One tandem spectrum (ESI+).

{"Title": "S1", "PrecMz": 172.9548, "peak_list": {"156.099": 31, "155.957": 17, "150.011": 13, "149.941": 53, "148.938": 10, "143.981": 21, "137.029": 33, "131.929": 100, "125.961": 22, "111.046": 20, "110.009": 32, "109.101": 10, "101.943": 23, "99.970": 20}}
Likely inorganic or metal-containing ion. This scan alone may not settle the call. (p = 0.78). Elutes at 1.3 min.

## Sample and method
Source: Homo sapiens
Mass spectrometer: maXis
Method: C18 reverse phase, ESI positive, maXis
Clinical group: severe dental caries
Material: saliva
Extract: methanol-water (4:1)
Dentition stage: Mixed
Dataset: Children Saliva
Tags: Saliva Childhood Caries Health
MassIVE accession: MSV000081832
